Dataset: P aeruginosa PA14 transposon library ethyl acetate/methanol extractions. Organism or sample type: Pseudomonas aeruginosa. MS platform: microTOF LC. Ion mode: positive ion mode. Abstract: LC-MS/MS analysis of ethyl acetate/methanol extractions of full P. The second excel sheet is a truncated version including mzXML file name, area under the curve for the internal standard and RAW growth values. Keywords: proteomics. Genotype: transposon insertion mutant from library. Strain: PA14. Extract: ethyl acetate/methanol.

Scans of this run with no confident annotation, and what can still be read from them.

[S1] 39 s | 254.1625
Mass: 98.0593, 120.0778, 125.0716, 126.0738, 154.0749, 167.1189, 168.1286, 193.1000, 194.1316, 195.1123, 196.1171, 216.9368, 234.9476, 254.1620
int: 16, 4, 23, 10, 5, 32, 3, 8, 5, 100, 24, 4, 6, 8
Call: [M+H]+ of C11H19N5O2; a weak lead is Verpacamide A, NC(N)=NCCCC1NC(=O)C2CCCN2C1=O or something close to it. Likely class: Carboxylic acids and derivatives.
Annotated peaks: 98.0593: C5H8NO+; 120.0778: C3H10N3O2+; 125.0716: C6H9N2O+; 167.1189: C9H15N2O+ loss of C2H5N3O; 195.1123: C10H15N2O2+ loss of CH5N3; 254.1620: precursor
Ranked candidates for C11H19N5O2 [M+H]+: Verpacamide A, NC(N)=NCCCC1NC(=O)C2CCCN2C1=O 66%; other 34%

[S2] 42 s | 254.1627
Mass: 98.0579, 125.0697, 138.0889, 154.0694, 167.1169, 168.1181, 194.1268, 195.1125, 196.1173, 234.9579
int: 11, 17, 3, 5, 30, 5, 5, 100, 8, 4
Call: Best ion formula, uncertain: C11H20N5O2+. A better scan would help confirm this.
Annotated peaks: 167.1169: C9H15N2O+ loss of C2H5N3O; 194.1268: C10H16N3O+ loss of CH4N2O; 195.1125: C10H15N2O2+ loss of CH5N3
Ranked candidates for C11H19N5O2 [M+H]+: Verpacamide A, NC(N)=NCCCC1NC(=O)C2CCCN2C1=O 17%; other 83%

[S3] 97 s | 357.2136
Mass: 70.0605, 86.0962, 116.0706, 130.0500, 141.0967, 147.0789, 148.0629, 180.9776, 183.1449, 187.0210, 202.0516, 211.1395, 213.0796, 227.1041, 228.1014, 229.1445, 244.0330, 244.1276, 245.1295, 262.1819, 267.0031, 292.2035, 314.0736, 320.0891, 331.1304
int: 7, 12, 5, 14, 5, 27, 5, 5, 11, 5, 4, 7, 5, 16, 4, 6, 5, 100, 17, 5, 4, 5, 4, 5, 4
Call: [M+H]+ of C16H28N4O5; a weak lead is Ile-Pro-Gln, CCC(C)C(N)C(=O)N1CCCC1C(=O)NC(CCC(N)=O)C(=O)O or something close to it.
Annotated peaks: 86.0962: C5H12N+; 116.0706: C5H10NO2+; 130.0500: C5H8NO3+; 211.1395: C6H19N4O4+; 244.1276: C10H18N3O4+
Ranked candidates for C16H28N4O5 [M+H]+: Ile-Pro-Gln, CCC(C)C(N)C(=O)N1CCCC1C(=O)NC(CCC(N)=O)C(=O)O 38%; Leu-Pro-Gln, CC(C)CC(N)C(=O)N1CCCC1C(=O)NC(CCC(N)=O)C(=O)O 20%; other 42%

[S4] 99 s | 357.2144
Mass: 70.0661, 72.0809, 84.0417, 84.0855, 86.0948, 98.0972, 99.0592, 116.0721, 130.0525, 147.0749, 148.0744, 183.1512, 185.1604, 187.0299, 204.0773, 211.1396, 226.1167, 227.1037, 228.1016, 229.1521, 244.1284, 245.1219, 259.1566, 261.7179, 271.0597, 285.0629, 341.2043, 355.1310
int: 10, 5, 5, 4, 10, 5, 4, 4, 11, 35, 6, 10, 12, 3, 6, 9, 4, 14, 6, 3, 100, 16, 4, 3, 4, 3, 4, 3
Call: [M+H]+ of C16H28N4O5; a weak lead is Ile-Pro-Gln, CCC(C)C(N)C(=O)N1CCCC1C(=O)NC(CCC(N)=O)C(=O)O or something close to it.
Annotated peaks: 70.0661: C4H8N+; 72.0809: C4H10N+; 86.0948: C5H12N+; 98.0972: C6H12N+; 147.0749: C5H11N2O3+; 183.1512: C10H19N2O+; 211.1396: C6H19N4O4+; 227.1037: C10H15N2O4+; 228.1016: C14H14NO2+; 244.1284: C10H18N3O4+; 245.1219: C9H17N4O4+
Ranked candidates for C16H28N4O5 [M+H]+: Ile-Pro-Gln, CCC(C)C(N)C(=O)N1CCCC1C(=O)NC(CCC(N)=O)C(=O)O 38%; Leu-Pro-Gln, CC(C)CC(N)C(=O)N1CCCC1C(=O)NC(CCC(N)=O)C(=O)O 20%; other 42%

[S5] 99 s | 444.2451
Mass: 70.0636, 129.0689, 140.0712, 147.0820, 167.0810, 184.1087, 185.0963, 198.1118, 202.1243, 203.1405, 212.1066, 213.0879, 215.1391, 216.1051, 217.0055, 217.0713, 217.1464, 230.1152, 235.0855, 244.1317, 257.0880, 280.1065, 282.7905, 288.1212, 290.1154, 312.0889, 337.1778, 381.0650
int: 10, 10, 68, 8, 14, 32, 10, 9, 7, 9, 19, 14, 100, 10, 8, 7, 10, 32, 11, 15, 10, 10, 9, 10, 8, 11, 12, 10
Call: C19H34N5O7+; most likely C19H33N5O7 as [M+H]+. No structure assigned. A better scan would help confirm this.
Annotated peaks: 70.0636: C4H8N+; 129.0689: C10H9+; 140.0712: C7H10NO2+; 147.0820: C10H11O+; 167.0810: C8H11N2O2+; 184.1087: C8H14N3O2+; 185.0963: C13H13O+; 198.1118: C10H16NO3+; 202.1243: C13H16NO+; 203.1405: C9H19N2O3+; 212.1066: C14H14NO+; 213.0879: C9H13N2O4+; 215.1391: C10H19N2O3+; 235.0855: C15H11N2O+; 257.0880: C9H13N4O5+; 337.1778: C17H25N2O5+

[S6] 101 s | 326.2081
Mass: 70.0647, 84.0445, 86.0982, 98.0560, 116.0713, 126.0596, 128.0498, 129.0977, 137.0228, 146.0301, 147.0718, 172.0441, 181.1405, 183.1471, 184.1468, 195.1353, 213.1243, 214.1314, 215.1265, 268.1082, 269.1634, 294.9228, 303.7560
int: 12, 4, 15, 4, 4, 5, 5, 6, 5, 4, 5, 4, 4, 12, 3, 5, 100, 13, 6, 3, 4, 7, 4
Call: [M+H]+ of C16H27N3O4; a weak lead is Ile-Pro-Pro, CCC(C)C(N)C(=O)N1CCCC1C(=O)N1CCCC1C(=O)O or something close to it. Likely class: Polypeptides.
Annotated peaks: 70.0647: C4H8N+; 86.0982: C5H12N+; 128.0498: C9H6N+; 137.0228: C7H5O3+; 183.1471: C10H19N2O+; 195.1353: C7H19N2O4+; 213.1243: C10H17N2O3+
Ranked candidates for C16H27N3O4 [M+H]+: Ile-Pro-Pro, CCC(C)C(N)C(=O)N1CCCC1C(=O)N1CCCC1C(=O)O 34%; Leu-Pro-Pro, CC(C)CC(N)C(=O)N1CCCC1C(=O)N1CCCC1C(=O)O 30%; other 36%

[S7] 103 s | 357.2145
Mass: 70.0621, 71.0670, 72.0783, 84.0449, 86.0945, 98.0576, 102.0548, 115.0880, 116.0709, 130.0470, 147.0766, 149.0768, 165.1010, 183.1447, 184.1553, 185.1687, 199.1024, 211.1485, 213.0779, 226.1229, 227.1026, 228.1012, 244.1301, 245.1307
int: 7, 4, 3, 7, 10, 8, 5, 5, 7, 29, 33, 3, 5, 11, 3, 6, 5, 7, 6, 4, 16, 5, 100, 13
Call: [M+H]+ of C16H28N4O5; a weak lead is Ile-Pro-Gln, CCC(C)C(N)C(=O)N1CCCC1C(=O)NC(CCC(N)=O)C(=O)O or something close to it.
Annotated peaks: 84.0449: C4H6NO+; 86.0945: C5H12N+; 102.0548: C4H8NO2+; 115.0880: C5H11N2O+; 116.0709: C5H10NO2+; 147.0766: C5H11N2O3+; 165.1010: C9H13N2O+; 199.1024: C4H15N4O5+; 226.1229: C15H16NO+; 227.1026: C10H15N2O4+; 228.1012: C14H14NO2+; 244.1301: C10H18N3O4+
Ranked candidates for C16H28N4O5 [M+H]+: Ile-Pro-Gln, CCC(C)C(N)C(=O)N1CCCC1C(=O)NC(CCC(N)=O)C(=O)O 38%; Leu-Pro-Gln, CC(C)CC(N)C(=O)N1CCCC1C(=O)NC(CCC(N)=O)C(=O)O 20%; other 42%

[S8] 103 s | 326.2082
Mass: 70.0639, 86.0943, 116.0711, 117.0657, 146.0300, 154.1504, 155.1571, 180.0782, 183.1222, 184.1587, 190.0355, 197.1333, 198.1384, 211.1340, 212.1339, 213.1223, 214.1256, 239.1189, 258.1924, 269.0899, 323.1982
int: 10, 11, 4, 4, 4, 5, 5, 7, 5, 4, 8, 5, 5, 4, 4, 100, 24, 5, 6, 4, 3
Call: [M+H]+ of C16H27N3O4; a weak lead is Ile-Pro-Pro, CCC(C)C(N)C(=O)N1CCCC1C(=O)N1CCCC1C(=O)O or something close to it.
Annotated peaks: 70.0639: C4H8N+; 116.0711: C5H10NO2+; 197.1333: C15H17+; 211.1340: C12H19O3+; 213.1223: C10H17N2O3+
Ranked candidates for C16H27N3O4 [M+H]+: Ile-Pro-Pro, CCC(C)C(N)C(=O)N1CCCC1C(=O)N1CCCC1C(=O)O 36%; Leu-Pro-Pro, CC(C)CC(N)C(=O)N1CCCC1C(=O)N1CCCC1C(=O)O 21%; other 43%

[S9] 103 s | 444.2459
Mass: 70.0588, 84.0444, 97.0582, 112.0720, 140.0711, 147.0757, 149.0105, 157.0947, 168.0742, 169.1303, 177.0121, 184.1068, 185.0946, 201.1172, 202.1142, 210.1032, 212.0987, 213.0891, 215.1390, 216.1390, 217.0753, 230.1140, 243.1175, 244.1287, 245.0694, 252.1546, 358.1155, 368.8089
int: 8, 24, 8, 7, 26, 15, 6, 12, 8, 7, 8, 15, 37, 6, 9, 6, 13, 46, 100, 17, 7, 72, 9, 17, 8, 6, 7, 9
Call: C19H34N5O7+; most likely C19H33N5O7 as [M+H]+. No structure assigned.
Annotated peaks: 84.0444: C4H6NO+; 140.0711: C7H10NO2+; 147.0757: C5H11N2O3+; 184.1068: C8H14N3O2+; 210.1032: C13H12N3+; 215.1390: C10H19N2O3+; 216.1390: C14H18NO+; 230.1140: C9H16N3O4+; 244.1287: C10H18N3O4+; 252.1546: C9H22N3O5+
Ranked candidates for C19H33N5O7 [M+H]+: CC(C)C(NC(=O)C1CCCN1C(=O)C(NC(=O)C(N)CCC(N)=O)C(C)O)C(=O)O (in silico) 14%; CC(C)C(NC(=O)C1CCCN1C(=O)C(CCC(N)=O)NC(=O)C(N)C(C)O)C(=O)O (in silico) 3%; other 83%

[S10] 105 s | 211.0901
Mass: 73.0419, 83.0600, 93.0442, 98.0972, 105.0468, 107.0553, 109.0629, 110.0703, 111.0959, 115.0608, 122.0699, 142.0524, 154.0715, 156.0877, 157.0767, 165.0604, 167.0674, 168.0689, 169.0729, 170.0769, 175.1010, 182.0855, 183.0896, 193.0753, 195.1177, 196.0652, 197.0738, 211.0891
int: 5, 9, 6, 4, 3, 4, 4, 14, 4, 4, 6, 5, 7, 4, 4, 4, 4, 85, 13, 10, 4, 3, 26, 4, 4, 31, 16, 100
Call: Best ion formula, uncertain: C10H15N2OS+. This ion alone may not settle the call.

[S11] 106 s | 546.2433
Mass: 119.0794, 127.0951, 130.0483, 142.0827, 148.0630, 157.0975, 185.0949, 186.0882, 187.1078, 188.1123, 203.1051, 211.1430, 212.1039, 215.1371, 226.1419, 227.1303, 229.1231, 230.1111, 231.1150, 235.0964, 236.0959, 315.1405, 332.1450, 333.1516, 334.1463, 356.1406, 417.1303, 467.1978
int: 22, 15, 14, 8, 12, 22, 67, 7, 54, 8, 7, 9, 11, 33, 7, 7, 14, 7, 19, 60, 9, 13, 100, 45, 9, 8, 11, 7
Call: C22H36N5O11+; most likely C22H35N5O11 as [M+H]+. No structure assigned. Likely class: Polypeptides. A better scan would help confirm this.
Annotated peaks: 157.0975: C7H13N2O2+; 185.0949: C13H13O+; 186.0882: C7H12N3O3+; 187.1078: C8H15N2O3+; 211.1430: C11H19N2O2+; 212.1039: C9H14N3O3+; 229.1231: C15H17O2+; 356.1406: C10H22N5O9+; 417.1303: C20H21N2O8+
Ranked candidates for C22H35N5O11 [M+H]+: CC(C)C(NC(=O)C(N)CC(=O)O)C(=O)N1CCCC1C(=O)NC(CO)C(=O)NC(CCC(=O)O)C(=O)O (in silico) 17%; other 83%

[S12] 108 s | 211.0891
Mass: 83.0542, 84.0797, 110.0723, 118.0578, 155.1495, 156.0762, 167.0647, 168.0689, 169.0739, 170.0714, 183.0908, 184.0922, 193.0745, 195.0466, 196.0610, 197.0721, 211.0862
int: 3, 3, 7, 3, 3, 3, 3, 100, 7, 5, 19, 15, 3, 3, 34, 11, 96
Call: [M+H]+ of C13H10N2O, probably Pyocyanin, C[n+]1c2ccccc2nc2c([O-])cccc21. Likely class: Diazanaphthalenes.
Annotated peaks: 183.0908: C12H11N2+ loss of CO; 197.0721: C12H9N2O+ loss of CH2; 211.0862: precursor
Ranked candidates for C13H10N2O [M+H]+: Pyocyanin, C[n+]1c2ccccc2nc2c([O-])cccc21 88%; other 12%

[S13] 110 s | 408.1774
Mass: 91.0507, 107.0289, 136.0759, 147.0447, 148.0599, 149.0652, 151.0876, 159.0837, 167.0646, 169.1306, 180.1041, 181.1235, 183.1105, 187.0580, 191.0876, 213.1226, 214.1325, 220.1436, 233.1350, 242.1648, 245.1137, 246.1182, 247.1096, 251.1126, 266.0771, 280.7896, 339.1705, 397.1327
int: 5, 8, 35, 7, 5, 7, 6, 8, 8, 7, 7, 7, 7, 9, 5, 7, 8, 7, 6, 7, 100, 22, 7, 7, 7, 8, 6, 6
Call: Best ion formula, uncertain: C19H26N3O7+.
Annotated peaks: 91.0507: C2H7N2O2+; 136.0759: C8H10NO+; 147.0447: C9H7O2+; 148.0599: C5H10NO4+; 151.0876: C8H11N2O+; 167.0646: C4H11N2O5+; 181.1235: C11H17O2+; 191.0876: C15H11+; 213.1226: C10H17N2O3+; 214.1325: C13H16N3+; 220.1436: C12H18N3O+; 233.1350: C18H17+; 242.1648: C15H20N3+; 245.1137: C10H17N2O5+; 251.1126: C10H19O7+; 266.0771: C11H12N3O5+
Ranked candidates for C19H25N3O7 [M+H]+: Tyr-Pro-Glu, NC(Cc1ccc(O)cc1)C(=O)N1CCCC1C(=O)NC(CCC(=O)O)C(=O)O 21%; other 79%

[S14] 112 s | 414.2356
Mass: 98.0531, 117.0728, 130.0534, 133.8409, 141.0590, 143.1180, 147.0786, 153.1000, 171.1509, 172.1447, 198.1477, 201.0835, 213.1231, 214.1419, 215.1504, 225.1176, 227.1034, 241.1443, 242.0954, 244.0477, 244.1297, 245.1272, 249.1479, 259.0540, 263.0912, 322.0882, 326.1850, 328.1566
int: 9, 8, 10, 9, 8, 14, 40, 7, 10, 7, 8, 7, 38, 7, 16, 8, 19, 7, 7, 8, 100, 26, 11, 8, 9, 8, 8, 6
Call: C18H32N5O6+; most likely C18H31N5O6 as [M+H]+. No structure assigned. Likely class: Polypeptides. A better scan would help confirm this.
Annotated peaks: 143.1180: C7H15N2O+; 171.1509: C9H19N2O+; 172.1447: C8H18N3O+; 198.1477: C11H20NO2+; 213.1231: C10H17N2O3+; 215.1504: C9H19N4O2+; 225.1176: C6H17N4O5+; 227.1034: C10H15N2O4+; 241.1443: C13H21O4+; 244.1297: C10H18N3O4+; 245.1272: C9H17N4O4+; 249.1479: C15H21O3+; 326.1850: C14H24N5O4+ loss of C4H8O2

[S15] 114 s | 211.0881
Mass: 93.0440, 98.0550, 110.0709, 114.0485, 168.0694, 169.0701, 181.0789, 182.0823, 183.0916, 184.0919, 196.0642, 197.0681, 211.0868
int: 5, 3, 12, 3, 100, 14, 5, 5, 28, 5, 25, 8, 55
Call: [M+H]+ of C13H10N2O, probably Pyocyanin, C[n+]1c2ccccc2nc2c([O-])cccc21. Likely class: Diazanaphthalenes.
Annotated peaks: 93.0440: C5H5N2+; 183.0916: C12H11N2+ loss of CO; 211.0868: precursor
Ranked candidates for C13H10N2O [M+H]+: Pyocyanin, C[n+]1c2ccccc2nc2c([O-])cccc21 88%; other 12%

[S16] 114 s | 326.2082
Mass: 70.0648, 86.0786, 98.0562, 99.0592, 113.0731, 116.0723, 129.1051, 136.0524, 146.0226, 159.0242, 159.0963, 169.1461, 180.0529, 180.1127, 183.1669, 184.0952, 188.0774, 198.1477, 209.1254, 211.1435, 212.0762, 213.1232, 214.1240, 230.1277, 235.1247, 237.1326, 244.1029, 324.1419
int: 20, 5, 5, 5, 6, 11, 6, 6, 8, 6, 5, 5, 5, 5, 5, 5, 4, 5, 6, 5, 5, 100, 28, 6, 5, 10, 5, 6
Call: C16H28N3O4+; most likely C16H27N3O4 as [M+H]+. No structure assigned.
Annotated peaks: 70.0648: C4H8N+; 116.0723: C5H10NO2+; 180.1127: C9H14N3O+; 184.0952: C9H14NO3+; 198.1477: C11H20NO2+; 211.1435: C11H19N2O2+; 213.1232: C10H17N2O3+; 230.1277: C13H16N3O+ loss of C3H12O3
Ranked candidates for C16H27N3O4 [M+H]+: Ile-Pro-Pro, CCC(C)C(N)C(=O)N1CCCC1C(=O)N1CCCC1C(=O)O 38%; Leu-Pro-Pro, CC(C)CC(N)C(=O)N1CCCC1C(=O)N1CCCC1C(=O)O 27%; other 35%

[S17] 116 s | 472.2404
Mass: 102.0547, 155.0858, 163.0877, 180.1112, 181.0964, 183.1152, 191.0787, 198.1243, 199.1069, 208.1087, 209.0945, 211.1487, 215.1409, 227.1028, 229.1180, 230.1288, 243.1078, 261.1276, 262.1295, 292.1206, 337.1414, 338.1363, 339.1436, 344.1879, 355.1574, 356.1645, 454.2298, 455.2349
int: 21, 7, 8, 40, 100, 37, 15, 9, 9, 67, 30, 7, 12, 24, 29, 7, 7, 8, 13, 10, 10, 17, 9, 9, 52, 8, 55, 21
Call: Best ion formula, uncertain: C20H34N5O8+. A better scan would help confirm this.
Annotated peaks: 102.0547: C4H8NO2+; 155.0858: C12H11+; 163.0877: C9H11N2O+; 181.0964: C9H13N2O2+; 183.1152: C14H15+; 198.1243: C9H16N3O2+; 199.1069: C9H15N2O3+; 208.1087: C10H14N3O2+; 211.1487: C16H19+; 227.1028: C10H15N2O4+; 229.1180: C10H17N2O4+; 230.1288: C13H16N3O+; 337.1414: C16H21N2O6+; 338.1363: C15H20N3O6+; 355.1574: C15H23N4O6+; 356.1645: C19H22N3O4+; 454.2298: C20H32N5O7+ loss of H2O

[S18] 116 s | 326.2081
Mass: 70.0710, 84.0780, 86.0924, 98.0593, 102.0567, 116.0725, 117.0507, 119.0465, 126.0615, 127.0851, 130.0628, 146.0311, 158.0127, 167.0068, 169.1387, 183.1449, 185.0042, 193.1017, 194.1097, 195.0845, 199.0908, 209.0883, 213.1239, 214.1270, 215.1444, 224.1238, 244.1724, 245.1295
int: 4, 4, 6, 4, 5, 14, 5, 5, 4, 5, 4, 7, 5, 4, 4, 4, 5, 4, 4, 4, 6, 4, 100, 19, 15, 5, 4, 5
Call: Best ion formula, uncertain: C16H28N3O4+.
Annotated peaks: 98.0593: C5H8NO+; 102.0567: C4H8NO2+; 116.0725: C5H10NO2+; 119.0465: C3H7N2O3+; 127.0851: C6H11N2O+; 213.1239: C10H17N2O3+; 215.1444: C15H19O+; 245.1295: C14H17N2O2+ loss of C2H11NO2
Ranked candidates for C16H27N3O4 [M+H]+: Ile-Pro-Pro, CCC(C)C(N)C(=O)N1CCCC1C(=O)N1CCCC1C(=O)O 38%; Leu-Pro-Pro, CC(C)CC(N)C(=O)N1CCCC1C(=O)N1CCCC1C(=O)O 14%; other 48%

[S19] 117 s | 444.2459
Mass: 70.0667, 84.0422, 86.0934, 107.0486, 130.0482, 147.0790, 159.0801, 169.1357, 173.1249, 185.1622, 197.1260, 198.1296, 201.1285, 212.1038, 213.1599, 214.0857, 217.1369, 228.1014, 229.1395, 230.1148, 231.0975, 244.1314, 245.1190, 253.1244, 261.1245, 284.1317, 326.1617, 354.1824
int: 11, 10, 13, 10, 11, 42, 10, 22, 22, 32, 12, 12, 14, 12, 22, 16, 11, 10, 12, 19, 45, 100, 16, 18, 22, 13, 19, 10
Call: C19H34N5O7+; most likely C19H33N5O7 as [M+H]+. No structure assigned. A better scan would help confirm this.
Annotated peaks: 70.0667: C4H8N+; 107.0486: C7H7O+; 159.0801: C11H11O+; 197.1260: C5H17N4O4+; 198.1296: C14H16N+; 201.1285: C14H17O+; 212.1038: C9H14N3O3+; 213.1599: C11H21N2O2+; 214.0857: C13H12NO2+; 228.1014: C14H14NO2+; 231.0975: C9H15N2O5+
Ranked candidates for C19H33N5O7 [M+H]+: CC(C)C(NC(=O)C(N)C(C)O)C(=O)N1CCCC1C(=O)NC(CCC(N)=O)C(=O)O (in silico) 7%; CCC(C)C(NC(=O)C(N)CO)C(=O)N1CCCC1C(=O)NC(CCC(N)=O)C(=O)O (in silico) 5%; other 88%
